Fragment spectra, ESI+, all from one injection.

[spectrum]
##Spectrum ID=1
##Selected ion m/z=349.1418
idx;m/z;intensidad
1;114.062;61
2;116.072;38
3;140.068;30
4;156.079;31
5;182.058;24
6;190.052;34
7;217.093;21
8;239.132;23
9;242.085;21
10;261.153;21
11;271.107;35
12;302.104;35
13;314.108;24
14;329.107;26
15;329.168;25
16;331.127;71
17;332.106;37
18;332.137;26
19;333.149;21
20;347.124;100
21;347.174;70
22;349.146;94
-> Small ions: 156.079 C11H10N+. Elutes at 107 s.

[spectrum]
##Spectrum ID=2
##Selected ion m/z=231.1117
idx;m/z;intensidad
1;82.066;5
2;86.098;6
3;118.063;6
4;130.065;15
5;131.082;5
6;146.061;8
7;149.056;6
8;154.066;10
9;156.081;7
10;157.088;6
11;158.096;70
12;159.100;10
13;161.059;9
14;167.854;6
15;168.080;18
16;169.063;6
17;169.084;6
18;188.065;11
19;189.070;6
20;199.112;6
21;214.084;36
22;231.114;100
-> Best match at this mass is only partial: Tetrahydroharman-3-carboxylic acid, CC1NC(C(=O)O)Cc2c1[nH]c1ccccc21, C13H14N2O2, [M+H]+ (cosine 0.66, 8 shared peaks). Candidate ion formulas, none certain: C13H15N2O2+ 0.95. The first would be C13H14N2O2 as [M+H]+. If C13H15N2O2+: main product ions: 214.084 C13H12NO2+, 169.063 C12H9O+, 168.080 C12H10N+, 161.059 C10H9O2+, 158.096 C11H12N+, 156.081 C11H10N+, 130.065 C9H8N+. Precursor loses NH3 to 214.084. Elutes at 109 s.

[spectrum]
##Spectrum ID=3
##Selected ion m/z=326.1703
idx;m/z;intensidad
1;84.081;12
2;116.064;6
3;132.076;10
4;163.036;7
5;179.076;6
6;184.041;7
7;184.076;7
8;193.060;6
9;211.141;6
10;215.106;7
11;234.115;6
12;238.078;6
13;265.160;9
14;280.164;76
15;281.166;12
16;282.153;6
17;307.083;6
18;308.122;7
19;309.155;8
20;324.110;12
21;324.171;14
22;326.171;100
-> Candidate ion formulas, none certain: C15H24N3O5+ 0.13. Precursor loses CH2O2 to 280.164. Small ions: 84.081 C5H10N+. Often a marker: 84.081 (lysine or pipecolate immonium); isomers are possible. Elutes at 109 s.

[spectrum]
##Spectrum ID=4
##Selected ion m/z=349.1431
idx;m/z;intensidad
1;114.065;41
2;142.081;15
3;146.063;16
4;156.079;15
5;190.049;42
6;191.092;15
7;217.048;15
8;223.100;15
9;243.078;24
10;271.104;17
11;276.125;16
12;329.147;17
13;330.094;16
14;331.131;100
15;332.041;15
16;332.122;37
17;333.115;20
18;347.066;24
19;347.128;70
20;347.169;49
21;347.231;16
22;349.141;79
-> Precursor loses H2O to 331.131, C8H13NO5 to 146.063. Small ions: 114.065 C4H8N3O+. Elutes at 109 s.

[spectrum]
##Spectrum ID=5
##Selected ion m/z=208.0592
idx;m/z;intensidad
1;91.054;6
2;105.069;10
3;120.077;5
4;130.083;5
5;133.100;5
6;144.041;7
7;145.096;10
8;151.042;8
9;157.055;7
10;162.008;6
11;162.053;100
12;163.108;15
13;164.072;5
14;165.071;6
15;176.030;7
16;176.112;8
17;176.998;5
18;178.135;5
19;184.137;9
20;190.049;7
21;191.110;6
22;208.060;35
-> Tentative composition C10H10NO4+. Elutes at 110 s.

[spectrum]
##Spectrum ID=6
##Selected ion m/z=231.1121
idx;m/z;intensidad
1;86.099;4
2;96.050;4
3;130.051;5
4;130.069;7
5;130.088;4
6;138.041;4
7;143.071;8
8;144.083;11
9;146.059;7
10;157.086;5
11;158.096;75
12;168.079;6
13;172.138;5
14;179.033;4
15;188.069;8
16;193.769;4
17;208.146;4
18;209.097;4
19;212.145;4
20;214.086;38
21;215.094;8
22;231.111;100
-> Tentatively Tetrahydroharman-3-carboxylic acid, CC1NC(C(=O)O)Cc2c1[nH]c1ccccc21 or a related isomer (C13H14N2O2, [M+H]+). Elutes at 110 s.
Annotated peaks: m/z 146.059 C9H8NO+ (C4H7NO lost); m/z 158.096 C11H12N+ (C2H3NO2 lost); m/z 168.079 C12H10N+ (CH5NO2 lost); m/z 188.069 C11H10NO2+ (C2H5N lost); m/z 214.086 C13H12NO2+ (NH3 lost); m/z 231.111 C13H15N2O2+ precursor
Possible structures for C13H14N2O2 [M+H]+ (probability): Tetrahydroharman-3-carboxylic acid, CC1NC(C(=O)O)Cc2c1[nH]c1ccccc21, p=0.43; CC1Cc2c([nH]c3ccccc23)C(C(=O)O)N1, p=0.04; not listed, p=0.53

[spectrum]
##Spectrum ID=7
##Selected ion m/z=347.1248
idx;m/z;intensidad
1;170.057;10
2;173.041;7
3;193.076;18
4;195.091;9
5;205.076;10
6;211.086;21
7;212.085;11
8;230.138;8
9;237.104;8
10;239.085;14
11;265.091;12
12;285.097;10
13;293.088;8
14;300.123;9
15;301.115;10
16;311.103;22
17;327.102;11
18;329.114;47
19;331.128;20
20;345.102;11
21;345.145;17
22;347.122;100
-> Tentative composition C17H19N2O6+. A better scan would help confirm this. Elutes at 111 s.

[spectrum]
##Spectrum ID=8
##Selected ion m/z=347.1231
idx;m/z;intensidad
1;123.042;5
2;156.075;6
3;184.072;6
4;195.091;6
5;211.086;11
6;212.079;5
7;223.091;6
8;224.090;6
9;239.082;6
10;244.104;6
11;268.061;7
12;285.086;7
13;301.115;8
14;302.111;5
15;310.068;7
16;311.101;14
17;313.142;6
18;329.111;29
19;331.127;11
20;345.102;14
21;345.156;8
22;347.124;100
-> Ion C17H19N2O6+, likely [M+H]+ of C17H18N2O6; structure open. Elutes at 113 s.

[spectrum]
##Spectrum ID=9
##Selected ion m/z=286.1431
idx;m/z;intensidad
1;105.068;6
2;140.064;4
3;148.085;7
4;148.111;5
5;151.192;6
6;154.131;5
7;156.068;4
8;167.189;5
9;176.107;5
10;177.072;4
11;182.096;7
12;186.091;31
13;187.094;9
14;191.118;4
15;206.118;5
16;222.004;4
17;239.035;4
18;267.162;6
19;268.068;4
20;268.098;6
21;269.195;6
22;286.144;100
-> Ion C17H20NO3+, likely [M+H]+ of C17H19NO3; structure open. Elutes at 113 s.

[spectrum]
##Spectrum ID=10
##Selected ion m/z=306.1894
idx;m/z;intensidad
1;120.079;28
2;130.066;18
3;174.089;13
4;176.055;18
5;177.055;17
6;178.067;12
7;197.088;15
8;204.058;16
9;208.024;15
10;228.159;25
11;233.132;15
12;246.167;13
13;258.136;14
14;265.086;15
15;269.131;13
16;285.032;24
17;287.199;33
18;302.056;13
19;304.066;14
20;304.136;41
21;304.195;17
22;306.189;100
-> Precursor loses C2H4O2 to 246.167. Elutes at 113 s.

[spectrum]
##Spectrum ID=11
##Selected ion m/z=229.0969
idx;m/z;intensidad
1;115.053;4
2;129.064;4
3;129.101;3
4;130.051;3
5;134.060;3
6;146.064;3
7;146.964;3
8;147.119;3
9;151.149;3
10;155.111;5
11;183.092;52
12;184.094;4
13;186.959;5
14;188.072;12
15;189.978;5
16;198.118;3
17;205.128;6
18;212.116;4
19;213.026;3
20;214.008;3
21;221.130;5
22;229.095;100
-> Tentative composition C13H13N2O2+. Elutes at 114 s.

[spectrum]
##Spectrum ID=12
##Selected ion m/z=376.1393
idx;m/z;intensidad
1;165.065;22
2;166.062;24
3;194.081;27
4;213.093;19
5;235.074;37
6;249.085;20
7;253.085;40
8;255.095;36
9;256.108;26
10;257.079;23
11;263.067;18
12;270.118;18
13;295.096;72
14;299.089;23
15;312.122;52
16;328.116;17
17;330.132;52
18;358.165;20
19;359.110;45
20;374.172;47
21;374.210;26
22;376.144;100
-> Precursor loses CH2O2 to 330.132, CH2O2 + H2O to 312.122. Elutes at 114 s.

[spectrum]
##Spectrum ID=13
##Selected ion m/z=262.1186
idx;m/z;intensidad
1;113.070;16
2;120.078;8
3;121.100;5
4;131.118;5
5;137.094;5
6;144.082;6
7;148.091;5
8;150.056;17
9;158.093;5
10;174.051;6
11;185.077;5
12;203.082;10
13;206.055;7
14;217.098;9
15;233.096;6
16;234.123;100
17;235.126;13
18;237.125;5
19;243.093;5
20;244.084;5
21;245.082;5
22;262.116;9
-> Tentatively Imazapyr, CC(C)C1(C)NC(c2ncccc2C(=O)O)=NC1=O (C13H15N3O3, [M+H]+). Elutes at 114 s.
Annotated peaks: m/z 113.070 C5H9N2O+; m/z 121.100 C9H13+; m/z 206.055 C9H8N3O3+ (C4H8 lost); m/z 234.123 C12H16N3O2+ (CO lost); m/z 262.116 C13H16N3O3+ precursor
Possible structures for C13H15N3O3 [M+H]+ (probability): Imazapyr, CC(C)C1(C)NC(c2ncccc2C(=O)O)=NC1=O, p=0.57; not listed, p=0.43

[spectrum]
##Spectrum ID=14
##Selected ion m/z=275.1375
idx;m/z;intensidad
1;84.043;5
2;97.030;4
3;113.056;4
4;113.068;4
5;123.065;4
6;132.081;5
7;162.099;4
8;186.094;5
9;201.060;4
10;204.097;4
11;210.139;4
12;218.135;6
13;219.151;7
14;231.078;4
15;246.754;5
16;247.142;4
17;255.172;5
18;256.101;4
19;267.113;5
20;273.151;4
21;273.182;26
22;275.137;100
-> Tentative composition C15H19N2O3+. A better scan would help confirm this. Elutes at 117 s.

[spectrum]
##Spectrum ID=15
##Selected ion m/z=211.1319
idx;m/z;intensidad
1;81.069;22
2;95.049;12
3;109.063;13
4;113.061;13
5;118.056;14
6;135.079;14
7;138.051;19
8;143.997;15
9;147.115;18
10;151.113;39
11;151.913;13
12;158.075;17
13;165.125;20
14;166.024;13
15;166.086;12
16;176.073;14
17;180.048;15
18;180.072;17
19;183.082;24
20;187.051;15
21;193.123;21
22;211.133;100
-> Precursor loses CH2O2 + H2O to 147.115. Small ions: 81.069 C6H9+. Elutes at 117 s.

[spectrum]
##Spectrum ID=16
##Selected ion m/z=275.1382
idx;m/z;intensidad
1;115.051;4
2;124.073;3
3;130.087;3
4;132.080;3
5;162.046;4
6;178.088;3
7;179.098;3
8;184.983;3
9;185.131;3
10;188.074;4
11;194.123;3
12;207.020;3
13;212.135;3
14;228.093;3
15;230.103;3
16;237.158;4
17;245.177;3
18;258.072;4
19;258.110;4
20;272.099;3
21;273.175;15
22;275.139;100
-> Tentative composition C15H19N2O3+. Elutes at 118 s.

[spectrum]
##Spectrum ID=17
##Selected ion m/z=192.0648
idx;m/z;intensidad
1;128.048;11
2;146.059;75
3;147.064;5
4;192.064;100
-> Likely (2-oxo-2,3-dihydro-1H-indol-3-yl)acetic acid, O=C(O)CC1C(O)=Nc2ccccc21 (C10H9NO3, [M+H]+). Likely class: Indoles and derivatives. A better scan would help confirm this. Elutes at 119 s.
Annotated peaks: m/z 146.059 C9H8NO+ (CH2O2 lost); m/z 192.064 C10H10NO3+ precursor
Possible structures for C10H9NO3 [M+H]+ (probability): (2-oxo-2,3-dihydro-1H-indol-3-yl)acetic acid, O=C(O)CC1C(O)=Nc2ccccc21, p=0.73; 4-hydroxy-1,2-dihydroquinoline-2-carboxylic acid, O=C(O)C1C=C(O)c2ccccc2N1, p=0.03; not listed, p=0.24

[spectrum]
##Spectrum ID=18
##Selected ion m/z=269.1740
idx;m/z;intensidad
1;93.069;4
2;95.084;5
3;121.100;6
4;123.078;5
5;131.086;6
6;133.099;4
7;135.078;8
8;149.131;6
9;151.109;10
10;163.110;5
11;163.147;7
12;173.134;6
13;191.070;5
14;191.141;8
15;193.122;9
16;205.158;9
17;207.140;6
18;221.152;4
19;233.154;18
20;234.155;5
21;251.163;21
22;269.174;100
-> Ion C15H25O4+, likely [M+H]+ of C15H24O4; structure open. Elutes at 119 s.
Annotated peaks: m/z 93.069 C7H9+; m/z 95.084 C7H11+; m/z 121.100 C9H13+; m/z 131.086 C10H11+; m/z 149.131 C11H17+; m/z 163.110 C11H15O+; m/z 163.147 C12H19+; m/z 191.141 C13H19O+ (C2H6O3 lost); m/z 193.122 C12H17O2+ (C3H8O2 lost); m/z 205.158 C14H21O+ (CH2O2 + H2O lost); m/z 221.152 C14H21O2+ (CH4O2 lost); m/z 233.154 C15H21O2+ (2 H2O lost); m/z 251.163 C15H23O3+ (H2O lost); m/z 269.174 C15H25O4+ precursor
Possible structures for C15H24O4 [M+H]+ (probability): Deoxydihydro-artemisinin, CC1CCC2C(C)C(O)OC3OC4(C)CCC1C32O4, p=0.10; CC1CCC2C(C)COC3OC4(C)CCC1C32OO4, p=0.03; not listed, p=0.87

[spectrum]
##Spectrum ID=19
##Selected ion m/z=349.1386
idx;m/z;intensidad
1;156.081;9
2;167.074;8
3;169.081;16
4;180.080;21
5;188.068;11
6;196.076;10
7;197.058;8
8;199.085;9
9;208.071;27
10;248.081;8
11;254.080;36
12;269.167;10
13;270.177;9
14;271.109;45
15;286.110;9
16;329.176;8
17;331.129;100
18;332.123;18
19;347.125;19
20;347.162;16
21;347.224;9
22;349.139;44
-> Tentative composition C17H21N2O6+. Another ion of the same compound would help confirm this. Elutes at 119 s.
Annotated peaks: m/z 169.081 C4H13N2O5+; m/z 180.080 C13H10N+; m/z 197.058 C13H9O2+; m/z 199.085 C12H11N2O+; m/z 208.071 C11H12O4+•; m/z 254.080 C15H12NO3+ (C2H9NO3 lost); m/z 331.129 C17H19N2O5+ (H2O lost); m/z 349.139 C17H21N2O6+ precursor

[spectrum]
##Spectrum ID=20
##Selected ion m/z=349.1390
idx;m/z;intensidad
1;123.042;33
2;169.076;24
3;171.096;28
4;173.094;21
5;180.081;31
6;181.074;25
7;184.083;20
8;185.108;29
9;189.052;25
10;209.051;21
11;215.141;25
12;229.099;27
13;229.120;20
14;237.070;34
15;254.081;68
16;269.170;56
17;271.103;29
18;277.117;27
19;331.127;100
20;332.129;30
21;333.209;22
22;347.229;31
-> Precursor loses H2O to 331.127, C6H12O6 to 169.076. Elutes at 121 s.

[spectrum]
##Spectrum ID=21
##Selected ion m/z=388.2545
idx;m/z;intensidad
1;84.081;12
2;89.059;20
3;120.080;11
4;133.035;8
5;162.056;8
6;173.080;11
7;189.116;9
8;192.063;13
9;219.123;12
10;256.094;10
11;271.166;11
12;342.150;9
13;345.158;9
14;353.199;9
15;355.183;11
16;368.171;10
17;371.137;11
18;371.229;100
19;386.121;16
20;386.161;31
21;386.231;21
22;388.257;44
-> Tentative composition C16H38NO9+. This spectrum alone may not be enough to confirm it. Elutes at 121 s.

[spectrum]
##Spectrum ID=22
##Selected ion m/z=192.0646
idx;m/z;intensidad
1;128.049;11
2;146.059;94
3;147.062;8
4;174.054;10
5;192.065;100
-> Tentatively (2-oxo-2,3-dihydro-1H-indol-3-yl)acetic acid, O=C(O)CC1C(O)=Nc2ccccc21 (C10H9NO3, [M+H]+). Likely class: Indoles and derivatives. Elutes at 121 s.
Annotated peaks: m/z 128.049 C9H6N+ (CH2O2 + H2O lost); m/z 146.059 C9H8NO+ (CH2O2 lost); m/z 174.054 C10H8NO2+ (H2O lost); m/z 192.065 C10H10NO3+ precursor
Possible structures for C10H9NO3 [M+H]+ (probability): (2-oxo-2,3-dihydro-1H-indol-3-yl)acetic acid, O=C(O)CC1C(O)=Nc2ccccc21, p=0.53; 4-hydroxy-1,2-dihydroquinoline-2-carboxylic acid, O=C(O)C1C=C(O)c2ccccc2N1, p=0.03; not listed, p=0.44

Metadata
Sample origin: Mus musculus
Instrument: Bruker impact HD (Q-TOF)
Preparation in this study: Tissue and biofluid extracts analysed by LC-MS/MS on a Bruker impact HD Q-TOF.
Time: embryonic day 17.5
Treatment: poly(I:C) (maternal immune stimulation)
Material: feces
Study: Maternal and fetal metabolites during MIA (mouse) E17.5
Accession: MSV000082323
